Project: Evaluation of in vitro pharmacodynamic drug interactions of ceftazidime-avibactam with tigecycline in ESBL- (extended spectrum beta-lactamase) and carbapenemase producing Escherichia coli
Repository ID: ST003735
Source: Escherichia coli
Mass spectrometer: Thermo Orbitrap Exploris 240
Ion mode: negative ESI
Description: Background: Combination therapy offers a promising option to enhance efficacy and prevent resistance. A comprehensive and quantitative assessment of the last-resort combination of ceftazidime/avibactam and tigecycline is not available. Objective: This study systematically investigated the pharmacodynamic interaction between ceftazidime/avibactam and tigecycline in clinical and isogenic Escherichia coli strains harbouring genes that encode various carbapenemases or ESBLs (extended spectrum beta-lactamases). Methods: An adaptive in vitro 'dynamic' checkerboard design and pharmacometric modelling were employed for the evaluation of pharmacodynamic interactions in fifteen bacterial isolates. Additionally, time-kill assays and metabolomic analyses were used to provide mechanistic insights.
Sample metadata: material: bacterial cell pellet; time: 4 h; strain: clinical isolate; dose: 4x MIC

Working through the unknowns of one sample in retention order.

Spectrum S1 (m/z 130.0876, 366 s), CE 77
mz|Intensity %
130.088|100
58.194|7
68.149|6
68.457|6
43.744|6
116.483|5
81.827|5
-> Ion formula C6H12NO2-; adduct and structure open. A better scan would help confirm this.

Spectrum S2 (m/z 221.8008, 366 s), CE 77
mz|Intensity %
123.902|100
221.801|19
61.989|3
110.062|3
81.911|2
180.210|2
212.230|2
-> Likely inorganic or metal-containing ion.

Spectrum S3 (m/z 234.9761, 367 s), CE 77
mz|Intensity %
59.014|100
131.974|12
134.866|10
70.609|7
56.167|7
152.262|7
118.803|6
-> Likely inorganic or metal-containing ion. A better scan would help confirm this.

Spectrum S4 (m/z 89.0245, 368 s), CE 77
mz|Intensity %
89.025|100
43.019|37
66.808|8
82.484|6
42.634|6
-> Ion formula C3H5O3-; adduct and structure open. A better scan would help confirm this.
Annotated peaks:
- 43.019 = C2H3O- (loss of CH2O2)
- 89.025 = precursor

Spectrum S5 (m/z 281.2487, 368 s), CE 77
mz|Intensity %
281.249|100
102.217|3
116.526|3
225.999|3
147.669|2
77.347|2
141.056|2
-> Ion formula C18H33O2-; adduct and structure open. A better scan would help confirm this.

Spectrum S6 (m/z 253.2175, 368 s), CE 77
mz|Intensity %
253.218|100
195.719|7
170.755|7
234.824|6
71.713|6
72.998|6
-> Ion formula C16H29O2-; adduct and structure open. A better scan would help confirm this.

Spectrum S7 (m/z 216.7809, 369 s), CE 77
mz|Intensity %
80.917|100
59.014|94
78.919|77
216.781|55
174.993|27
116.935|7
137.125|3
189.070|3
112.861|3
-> Likely inorganic or metal-containing ion. The spectrum may be mixed.

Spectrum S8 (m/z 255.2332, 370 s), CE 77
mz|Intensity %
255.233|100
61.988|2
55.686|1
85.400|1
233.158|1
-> Ion formula C16H31O2-; adduct and structure open. A better scan would help confirm this.

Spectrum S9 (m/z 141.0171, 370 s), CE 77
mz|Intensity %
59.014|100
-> Ion formula probably C4H6NaO4-. Another ion of the same compound would help confirm this.
Annotated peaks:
- 59.014 = C2H3O2- (loss of C2H3NaO2)

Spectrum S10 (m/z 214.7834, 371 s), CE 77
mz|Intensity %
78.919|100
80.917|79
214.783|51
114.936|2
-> Likely inorganic or metal-containing ion.

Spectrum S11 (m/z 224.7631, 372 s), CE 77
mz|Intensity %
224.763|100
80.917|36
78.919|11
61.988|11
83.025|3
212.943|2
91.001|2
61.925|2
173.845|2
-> Likely inorganic or metal-containing ion.

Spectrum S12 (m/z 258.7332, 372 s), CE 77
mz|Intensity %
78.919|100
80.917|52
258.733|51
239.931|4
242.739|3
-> Likely inorganic or metal-containing ion.

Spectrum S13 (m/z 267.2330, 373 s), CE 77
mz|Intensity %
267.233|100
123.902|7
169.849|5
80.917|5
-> Ion formula C17H31O2-; adduct and structure open.

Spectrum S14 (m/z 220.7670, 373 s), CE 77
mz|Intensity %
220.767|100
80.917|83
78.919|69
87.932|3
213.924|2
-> Likely inorganic or metal-containing ion.

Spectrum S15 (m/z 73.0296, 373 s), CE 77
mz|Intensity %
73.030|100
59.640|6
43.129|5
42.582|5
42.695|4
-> Ion formula C3H5O2-; adduct and structure open. A better scan would help confirm this.

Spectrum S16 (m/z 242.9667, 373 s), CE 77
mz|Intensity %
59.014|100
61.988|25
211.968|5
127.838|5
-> Ion formula probably C9H8BrO3-. A better scan would help confirm this.
Annotated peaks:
- 59.014 = C2H3O2-

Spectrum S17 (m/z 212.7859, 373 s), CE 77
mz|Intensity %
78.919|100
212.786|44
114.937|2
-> Likely inorganic or metal-containing ion.

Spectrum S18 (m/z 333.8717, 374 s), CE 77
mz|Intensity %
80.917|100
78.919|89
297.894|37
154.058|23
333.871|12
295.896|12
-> Likely inorganic or metal-containing ion.

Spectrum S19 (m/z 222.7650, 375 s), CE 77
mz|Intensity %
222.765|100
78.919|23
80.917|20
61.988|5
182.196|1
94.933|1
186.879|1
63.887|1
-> Likely inorganic or metal-containing ion. A better scan would help confirm this.

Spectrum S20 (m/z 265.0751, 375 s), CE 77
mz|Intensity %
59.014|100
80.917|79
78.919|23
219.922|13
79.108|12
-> Ion formula probably C10H17O6S-. A better scan would help confirm this.

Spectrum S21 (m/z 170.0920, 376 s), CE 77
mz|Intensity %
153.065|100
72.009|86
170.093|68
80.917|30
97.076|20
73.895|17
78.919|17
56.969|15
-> Losses from the precursor: NH3 to 153.065. No confident formula. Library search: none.

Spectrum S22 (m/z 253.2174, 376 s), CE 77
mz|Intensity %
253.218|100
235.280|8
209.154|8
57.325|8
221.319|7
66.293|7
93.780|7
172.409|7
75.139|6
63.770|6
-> Ion formula C16H29O2-; adduct and structure open. A better scan would help confirm this.

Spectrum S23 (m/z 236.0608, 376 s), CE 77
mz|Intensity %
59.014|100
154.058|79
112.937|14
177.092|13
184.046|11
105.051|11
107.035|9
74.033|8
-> No confident formula. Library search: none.

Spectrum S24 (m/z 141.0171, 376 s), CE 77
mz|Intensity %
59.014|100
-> Ion formula probably C4H6NaO4-. Another ion of the same compound would help confirm this.
Annotated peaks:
- 59.014 = C2H3O2- (loss of C2H3NaO2)

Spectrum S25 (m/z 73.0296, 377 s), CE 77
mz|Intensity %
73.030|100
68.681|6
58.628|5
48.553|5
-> Ion formula C3H5O2-; adduct and structure open. A better scan would help confirm this.

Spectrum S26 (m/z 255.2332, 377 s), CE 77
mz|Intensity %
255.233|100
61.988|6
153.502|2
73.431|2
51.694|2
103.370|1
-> Ion formula C16H31O2-; adduct and structure open. A better scan would help confirm this.

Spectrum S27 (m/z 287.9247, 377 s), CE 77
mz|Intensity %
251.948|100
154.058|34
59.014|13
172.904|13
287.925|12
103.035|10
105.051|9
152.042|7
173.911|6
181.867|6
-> Losses from the precursor: HCl to 251.948. No confident formula. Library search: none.

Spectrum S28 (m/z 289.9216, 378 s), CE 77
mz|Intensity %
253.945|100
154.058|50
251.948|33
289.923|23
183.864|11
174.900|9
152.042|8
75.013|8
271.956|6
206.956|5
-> Likely inorganic or metal-containing ion.

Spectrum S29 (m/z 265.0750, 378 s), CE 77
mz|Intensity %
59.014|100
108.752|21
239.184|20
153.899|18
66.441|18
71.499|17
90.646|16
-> Ion formula probably C10H17O6S-. Much of the strong signal is not assigned to this ion.

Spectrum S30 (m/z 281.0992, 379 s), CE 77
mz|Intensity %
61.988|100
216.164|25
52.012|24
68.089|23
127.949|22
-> Ion formula probably C9H17N2O8-. The spectrum may be mixed.

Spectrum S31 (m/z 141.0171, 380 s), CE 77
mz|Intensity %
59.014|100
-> Ion formula probably C4H6NaO4-. Another ion of the same compound would help confirm this.
Annotated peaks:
- 59.014 = C2H3O2- (loss of C2H3NaO2)

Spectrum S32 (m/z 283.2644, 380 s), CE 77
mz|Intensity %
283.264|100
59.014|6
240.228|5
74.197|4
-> Ion formula C18H35O2-; adduct and structure open. A better scan would help confirm this.

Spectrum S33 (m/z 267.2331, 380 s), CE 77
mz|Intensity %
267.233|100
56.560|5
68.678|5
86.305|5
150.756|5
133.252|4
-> Ion formula probably C17H31O2-. A better scan would help confirm this.

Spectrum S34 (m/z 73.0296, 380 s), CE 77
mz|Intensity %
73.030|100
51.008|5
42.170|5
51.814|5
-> Ion formula C3H5O2-; adduct and structure open. A better scan would help confirm this.
